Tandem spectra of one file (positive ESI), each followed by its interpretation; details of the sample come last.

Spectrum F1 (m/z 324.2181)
121.0259|39;149.0232|689 [C8H5O3+];
205.0858|262;279.0926|36;
279.1596|704 [C16H23O4+ (C2H7N lost)];289.2540|53;
324.2157|1000 [precursor]
Annotation?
Composition C18H30NO4+; not identified further. This scan alone may not settle the call. Confidence 0.94. Elutes at 144 s.

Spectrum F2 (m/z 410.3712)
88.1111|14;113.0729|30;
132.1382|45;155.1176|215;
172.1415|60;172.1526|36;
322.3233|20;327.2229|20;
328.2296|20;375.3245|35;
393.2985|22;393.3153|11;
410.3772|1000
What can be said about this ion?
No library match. Formula: undetermined. By mass alone: 132.1382 C7H18NO+, 88.1111 C5H14N+. Elutes at 145 s.

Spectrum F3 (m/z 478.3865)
85.0304|61;88.1128|1000 [C5H14N+];
281.0563|110;321.0368|118;
378.1119|96;418.1910|101;
461.2795|141
What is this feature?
Composition C29H52NO4+; not identified further. This scan alone may not settle the call. Confidence 0.94. Elutes at 145 s.

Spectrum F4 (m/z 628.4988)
89.0602|12 [C4H9O2+];133.0851|34 [C6H13O3+];
177.1121|20 [C8H17O4+];221.1402|8;
415.2523|131 [C18H39O10+];465.2328|31;
487.2814|43;544.3334|21;
546.3521|127;568.3194|8;
568.3491|8;611.4692|70 [C32H67O10+ (NH3 lost)];
628.4989|1000 [precursor]
Which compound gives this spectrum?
Likely formula C32H66O10 ([M+NH4]+, ion C32H70NO10+). Confidence 0.84. Elutes at 146 s.
Ranked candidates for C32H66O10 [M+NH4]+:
- CCCCCCCCCCCCCCOCCOCCOCCOCCOCCOCCOCCOCCOCCO, p=0.44
- CCCCCCCCCCCCC(C)OCCOCCOCCOCCOCCOCCOCCOCCOCCO (in silico), p=0.03
- not listed, p=0.53

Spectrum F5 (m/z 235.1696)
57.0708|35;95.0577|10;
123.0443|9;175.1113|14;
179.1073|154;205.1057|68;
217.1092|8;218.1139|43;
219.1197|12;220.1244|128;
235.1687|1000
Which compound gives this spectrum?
[M+H]+ of C15H22O2, probably 3,5-Ditert-butyl-4-hydroxybenzaldehyde, CC(C)(C)c1cc(C=O)cc(C(C)(C)C)c1O. Elutes at 147 s.

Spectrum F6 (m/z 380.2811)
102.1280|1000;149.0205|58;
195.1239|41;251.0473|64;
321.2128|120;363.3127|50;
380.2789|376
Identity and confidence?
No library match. Ranked ion formulas (unconfirmed): C22H38NO4+, score 0.21; C19H42NO4S+, score 0.11. By mass alone: 102.1280 C6H16N+. Elutes at 147 s.

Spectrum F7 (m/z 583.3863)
219.1733|1000 [C15H23O+];525.3712|104 [C32H49N2O4+ (CH2N2O lost)];
583.3842|659 [precursor]
Identity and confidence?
Tentative composition C33H51N4O5+. Confidence 0.57. Elutes at 149 s.
Ranked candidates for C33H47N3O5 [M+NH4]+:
- CC(C)(C)c1cc(Cn2c(=O)[nH]c(=O)n(Cc3cc(C(C)(C)C)c(O)c(C(C)(C)C)c3)c2=O)cc(C(C)(C)C)c1O, p=0.46
- not listed, p=0.54

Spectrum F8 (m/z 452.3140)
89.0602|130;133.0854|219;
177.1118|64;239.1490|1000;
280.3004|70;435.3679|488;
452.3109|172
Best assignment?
Tentative composition C22H47NO6P+. This scan alone may not settle the call. Elutes at 150 s.

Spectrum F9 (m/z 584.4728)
219.1737|1000 [C15H23O+];220.1775|761;
567.4456|59 [C30H63O9+ (NH3 lost)];584.4692|233 [precursor]
Identity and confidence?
Tentatively CCCCCCCCCCCCCCOCCOCCOCCOCCOCCOCCOCCOCCO or a related isomer (C30H62O9, [M+NH4]+). This scan alone may not settle the call. Confidence 0.62. Elutes at 151 s.
Ranked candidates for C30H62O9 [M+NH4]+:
- CCCCCCCCCCCCCCOCCOCCOCCOCCOCCOCCOCCOCCO, p=0.62
- not listed, p=0.38

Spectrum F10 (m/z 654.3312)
525.1811|84 [C25H35O8P2+];581.2431|334 [C29H43O8P2+ (C4H11N lost)];
637.3053|1000 [C33H51O8P2+ (NH3 lost)];654.3309|229 [precursor]
Best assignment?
[M+NH4]+ of C33H50O8P2; best candidate, uncertain: CC(C)(C)c1ccc(OP2(=O)OCC3(CO2)COP(=O)(Oc2ccc(C(C)(C)C)cc2C(C)(C)C)OC3)c(C(C)(C)C)c1. This scan alone may not settle the call. Confidence 0.57. Elutes at 151 s.
Ranked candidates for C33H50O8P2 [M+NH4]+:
- CC(C)(C)c1ccc(OP2(=O)OCC3(CO2)COP(=O)(Oc2ccc(C(C)(C)C)cc2C(C)(C)C)OC3)c(C(C)(C)C)c1, p=0.57
- not listed, p=0.43

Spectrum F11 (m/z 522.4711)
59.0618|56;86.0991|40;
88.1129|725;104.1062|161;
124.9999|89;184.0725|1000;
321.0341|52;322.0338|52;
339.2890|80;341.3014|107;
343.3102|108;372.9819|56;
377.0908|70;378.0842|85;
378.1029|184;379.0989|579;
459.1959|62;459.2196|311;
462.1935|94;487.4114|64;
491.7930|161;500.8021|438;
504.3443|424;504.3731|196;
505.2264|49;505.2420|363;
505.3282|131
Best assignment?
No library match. Formula: undetermined. By mass alone: 104.1062 C5H14NO+, 88.1129 C5H14N+. Often a marker: 104.1062 (choline); isomers are possible. Elutes at 153 s.

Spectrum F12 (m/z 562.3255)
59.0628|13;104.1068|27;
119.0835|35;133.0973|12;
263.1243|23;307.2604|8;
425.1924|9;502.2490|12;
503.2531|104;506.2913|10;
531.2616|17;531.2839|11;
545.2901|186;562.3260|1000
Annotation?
Composition C26H54KNO7P+; not identified further. This ion alone may not settle the call. Elutes at 153 s.

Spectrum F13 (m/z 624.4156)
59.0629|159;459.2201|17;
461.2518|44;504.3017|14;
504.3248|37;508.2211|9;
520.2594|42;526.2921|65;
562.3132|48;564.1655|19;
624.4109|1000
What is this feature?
Tentative composition C31H61NO9P+. What was isolated is the M+2 isotope of that ion. Elutes at 153 s.

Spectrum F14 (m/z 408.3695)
89.0596|138;133.0846|172;
151.0943|42;177.1113|56;
195.1219|1000 [C8H19O5+];391.3400|753 [C22H47O5+ (NH3 lost)];
408.3667|618 [precursor]
What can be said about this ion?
Tentatively 2-[2-[2-(2-tetradecoxyethoxy)ethoxy]ethoxy]ethanol, CCCCCCCCCCCCCCOCCOCCOCCOCCO or a related isomer (C22H46O5, [M+NH4]+). Class: Organooxygen compounds. Confidence 0.51. Elutes at 155 s.
Ranked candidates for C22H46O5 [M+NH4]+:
- 2-[2-[2-(2-tetradecoxyethoxy)ethoxy]ethoxy]ethanol, CCCCCCCCCCCCCCOCCOCCOCCOCCO, p=0.51
- not listed, p=0.49

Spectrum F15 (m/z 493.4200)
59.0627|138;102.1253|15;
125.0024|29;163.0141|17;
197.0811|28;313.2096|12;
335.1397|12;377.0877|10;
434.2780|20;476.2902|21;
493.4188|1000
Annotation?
Tentative composition C26H57N2O6+. This ion alone may not settle the call. Elutes at 156 s.

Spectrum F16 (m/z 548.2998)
119.0858|306 [C9H11+];133.0644|66 [C9H9O+];
263.1274|102 [C15H19O4+];397.1987|131 [C24H29O5+];
411.1805|56 [C24H27O6+];531.2740|1000 [C33H39O6+ (NH3 lost)];
548.2996|116 [precursor]
What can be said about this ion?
Likely formula C33H38O6 ([M+NH4]+, ion C33H42NO6+). Confidence 0.90. Elutes at 157 s.

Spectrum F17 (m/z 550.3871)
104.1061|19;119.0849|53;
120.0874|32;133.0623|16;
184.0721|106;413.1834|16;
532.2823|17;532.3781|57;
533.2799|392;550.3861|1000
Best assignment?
Composition C28H57NO7P+; not identified further. Elutes at 157 s.

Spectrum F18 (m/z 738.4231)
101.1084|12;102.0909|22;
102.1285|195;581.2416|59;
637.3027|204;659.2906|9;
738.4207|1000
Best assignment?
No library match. Formula: undetermined. By mass alone: 102.1285 C6H16N+, 101.1084 C5H13N2+. Elutes at 159 s.

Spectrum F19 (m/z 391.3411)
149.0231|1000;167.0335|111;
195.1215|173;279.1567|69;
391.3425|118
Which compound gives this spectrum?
Tentative composition C22H47O5+. This ion alone may not settle the call. Elutes at 159 s.

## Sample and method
Organism: Mus musculus
Run details: time: 16 weeks of age; treatment: high-fat diet; material: sciatic nerve; strain: C57BL/6
Project: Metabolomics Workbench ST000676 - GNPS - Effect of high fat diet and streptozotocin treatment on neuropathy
